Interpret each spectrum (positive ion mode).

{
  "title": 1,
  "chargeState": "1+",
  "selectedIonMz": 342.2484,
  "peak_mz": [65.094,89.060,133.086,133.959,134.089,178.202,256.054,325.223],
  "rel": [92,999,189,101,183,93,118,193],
  "annotation": ["","C4H9O2+","","","","","","C15H33O7+ loss of NH3"]
}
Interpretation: Tentative composition C15H36NO7+. This ion alone may not settle the call. RT 3.1 min.

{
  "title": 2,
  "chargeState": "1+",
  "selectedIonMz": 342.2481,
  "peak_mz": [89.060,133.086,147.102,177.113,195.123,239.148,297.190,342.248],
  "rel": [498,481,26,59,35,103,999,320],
  "annotation": ["C4H9O2+","","","","","C10H23O6+","C13H29O7+ loss of C2H7N","precursor"]
}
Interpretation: Tentative composition C15H36NO7+. RT 2.2 min.
Candidates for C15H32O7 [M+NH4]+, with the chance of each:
- CCCOCCOCCOCCOCCOCCOCCO: 0.19
- CC(C)OCCOCCOCCOCCOCCOCCO: 0.10
- not listed: 0.71

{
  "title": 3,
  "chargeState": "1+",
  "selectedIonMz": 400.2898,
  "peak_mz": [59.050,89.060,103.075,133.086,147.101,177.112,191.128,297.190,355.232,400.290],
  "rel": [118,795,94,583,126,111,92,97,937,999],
  "annotation": ["C3H7O+","C4H9O2+","C5H11O2+","","C7H15O3+","","C9H19O4+","C13H29O7+","C16H35O8+ loss of C2H7N","precursor"]
}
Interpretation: Tentative composition C18H42NO8+. RT 2.9 min.

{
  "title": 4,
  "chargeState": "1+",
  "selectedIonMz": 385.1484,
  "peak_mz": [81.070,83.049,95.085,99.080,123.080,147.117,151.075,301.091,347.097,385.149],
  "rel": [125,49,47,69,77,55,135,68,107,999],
  "annotation": ["C6H9+","C5H7O+","C7H11+","C6H11O+","C8H11O+","C11H15+","C9H11O2+","C13H17O8+ loss of C5H8O","","precursor"]
}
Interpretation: Tentative composition C18H25O9+. RT 3.7 min.

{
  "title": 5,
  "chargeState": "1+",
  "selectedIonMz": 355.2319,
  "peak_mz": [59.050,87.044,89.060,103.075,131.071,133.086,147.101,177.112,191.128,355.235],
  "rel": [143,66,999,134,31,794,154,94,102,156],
  "annotation": ["C3H7O+","C4H7O2+","C4H9O2+","C5H11O2+","","","C7H15O3+","","C9H19O4+","precursor"]
}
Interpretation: [M+H]+ of C16H34O8; a weak lead is COCCOCCOCCOCCOCCOCCOCCCO or something close to it. Likely class: Organooxygen compounds. RT 3.0 min.
Candidates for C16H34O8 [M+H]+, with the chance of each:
- COCCOCCOCCOCCOCCOCCOCCOC: 0.23
- COCCOCCOCCOCCOCCOCCOCCCO: 0.05
- not listed: 0.72

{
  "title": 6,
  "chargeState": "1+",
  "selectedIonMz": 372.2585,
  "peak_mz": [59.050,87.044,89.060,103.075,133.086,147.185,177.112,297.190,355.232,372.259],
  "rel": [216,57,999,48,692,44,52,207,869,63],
  "annotation": ["C3H7O+","C4H7O2+","C4H9O2+","C5H11O2+","","","","C13H29O7+ loss of C3H9NO","C16H35O8+ loss of NH3","precursor"]
}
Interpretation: C16H38NO8+; most likely C16H34O8 as [M+NH4]+. No structure assigned. Likely class: Organooxygen compounds. A better scan would help confirm this. RT 2.9 min.
Candidates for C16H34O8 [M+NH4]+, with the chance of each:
- COCCOCCOCCOCCOCCOCCOCCOC: 0.07
- CC(O)COC(C)COCCOCCOCCOCCOCCO (in silico): 0.05
- OCCCOCCOCCOCCOCCOCCOCCCO: 0.03
- not listed: 0.85

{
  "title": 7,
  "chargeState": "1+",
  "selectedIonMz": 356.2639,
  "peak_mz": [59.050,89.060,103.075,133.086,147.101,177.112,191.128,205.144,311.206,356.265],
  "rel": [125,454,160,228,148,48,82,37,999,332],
  "annotation": ["C3H7O+","C4H9O2+","C5H11O2+","","C7H15O3+","","C9H19O4+","","C14H31O7+ loss of C2H7N","precursor"]
}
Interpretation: Tentative composition C16H38NO7+. Likely class: Organooxygen compounds. RT 2.7 min.

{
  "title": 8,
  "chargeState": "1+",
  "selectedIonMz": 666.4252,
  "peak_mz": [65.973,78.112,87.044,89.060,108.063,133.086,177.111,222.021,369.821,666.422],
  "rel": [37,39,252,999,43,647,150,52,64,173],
  "annotation": ["","","C4H7O2+","C4H9O2+","","","","","","precursor"]
}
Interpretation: C29H64NO15+; most likely C29H60O15 as [M+NH4]+. No structure assigned. Likely class: Organooxygen compounds. RT 3.9 min.
Candidates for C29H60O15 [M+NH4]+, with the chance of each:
- COCCOCCOCCOCCOCCOCCOCCOCCOCCOCCOCCOCCOCCOCCO: 0.16
- OCCOCCOCCOCCOCCOCCOCCCOCCOCCOCCOCCOCCOCCOCCO (in silico): 0.06
- not listed: 0.78

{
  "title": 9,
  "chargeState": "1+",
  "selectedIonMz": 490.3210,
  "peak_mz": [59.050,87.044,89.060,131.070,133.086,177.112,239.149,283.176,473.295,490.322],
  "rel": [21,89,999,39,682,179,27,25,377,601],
  "annotation": ["","C4H7O2+","C4H9O2+","","","","","","C21H45O11+ loss of NH3","precursor"]
}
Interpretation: [M+NH4]+ of C21H44O11, probably COCCOCCOCCOCCOCCOCCOCCOCCOCCOCCO. Likely class: Organooxygen compounds. RT 3.3 min.
Candidates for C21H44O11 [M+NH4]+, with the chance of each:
- COCCOCCOCCOCCOCCOCCOCCOCCOCCOCCO: 0.72
- not listed: 0.28

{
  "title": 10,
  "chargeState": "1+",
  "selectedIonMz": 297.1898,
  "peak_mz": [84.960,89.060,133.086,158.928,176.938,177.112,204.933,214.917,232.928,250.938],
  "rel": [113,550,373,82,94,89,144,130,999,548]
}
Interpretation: C13H29O7+; most likely C13H28O7 as [M+H]+. No structure assigned. Much of the strong signal is not assigned to this ion. RT 2.3 min.

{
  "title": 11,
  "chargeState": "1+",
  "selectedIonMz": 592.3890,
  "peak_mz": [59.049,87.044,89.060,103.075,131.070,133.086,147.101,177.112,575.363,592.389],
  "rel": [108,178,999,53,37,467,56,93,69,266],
  "annotation": ["C3H7O+","C4H7O2+","C4H9O2+","C5H11O2+","","","C7H15O3+","","C26H55O13+ loss of NH3","precursor"]
}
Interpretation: C26H58NO13+; most likely C26H54O13 as [M+NH4]+. No structure assigned. Likely class: Organooxygen compounds. RT 3.9 min.
Candidates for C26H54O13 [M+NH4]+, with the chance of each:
- CCOCCOCCOCCOCCOCCOCCOCCOCCOCCOCCOCCOCCO: 0.30
- OCCOCCOCCOCCOCCOCCCCOCCOCCOCCOCCOCCOCCO: 0.05
- not listed: 0.65

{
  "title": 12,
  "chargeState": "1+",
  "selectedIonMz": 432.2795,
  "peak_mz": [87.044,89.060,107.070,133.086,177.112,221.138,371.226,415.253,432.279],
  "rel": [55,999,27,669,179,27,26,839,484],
  "annotation": ["C4H7O2+","C4H9O2+ (*CCOCCO)","","","","","","C18H39O10+ loss of NH3","precursor"]
}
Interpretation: [M+NH4]+ of C18H38O10, probably Nonaethylene glycol, OCCOCCOCCOCCOCCOCCOCCOCCOCCO. Likely class: Organooxygen compounds. RT 2.7 min.
Candidates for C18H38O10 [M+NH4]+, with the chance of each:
- Nonaethylene glycol, OCCOCCOCCOCCOCCOCCOCCOCCOCCO: 0.88
- not listed: 0.12

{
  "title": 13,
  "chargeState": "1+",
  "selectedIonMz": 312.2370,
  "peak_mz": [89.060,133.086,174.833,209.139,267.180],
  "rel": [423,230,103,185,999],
  "annotation": ["C4H9O2+","","","C9H21O5+","C12H27O6+ loss of C2H7N"]
}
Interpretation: Tentative composition C14H34NO6+. This spectrum alone may not be enough to confirm it. RT 2.3 min.

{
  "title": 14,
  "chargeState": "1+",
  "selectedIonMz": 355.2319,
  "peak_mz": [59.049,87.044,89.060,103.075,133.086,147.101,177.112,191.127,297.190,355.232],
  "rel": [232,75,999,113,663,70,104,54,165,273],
  "annotation": ["C3H7O+","C4H7O2+","C4H9O2+","C5H11O2+","","C7H15O3+","","C9H19O4+","C13H29O7+ loss of C3H6O","precursor"]
}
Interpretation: [M+H]+ of C16H34O8; a weak lead is COCCOCCOCCOCCOCCOCCOCCCO or something close to it. Likely class: Organooxygen compounds. RT 2.9 min.
Candidates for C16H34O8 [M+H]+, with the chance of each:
- COCCOCCOCCOCCOCCOCCOCCOC: 0.23
- COCCOCCOCCOCCOCCOCCOCCCO: 0.05
- not listed: 0.72

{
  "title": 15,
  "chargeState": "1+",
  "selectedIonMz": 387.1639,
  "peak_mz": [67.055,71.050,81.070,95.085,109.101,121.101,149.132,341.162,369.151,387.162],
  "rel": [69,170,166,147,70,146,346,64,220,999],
  "annotation": ["C5H7+","C4H7O+","C6H9+","C7H11+","C8H13+","C9H13+","C11H17+","","","precursor"]
}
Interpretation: C18H27O9+; most likely C18H26O9 as [M+H]+. No structure assigned. RT 3.8 min.

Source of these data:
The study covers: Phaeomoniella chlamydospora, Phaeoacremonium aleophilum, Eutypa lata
Mass spectrometer: Q Exactive
This injection: material: fungal culture extract
Data set: Fungal Siderophores
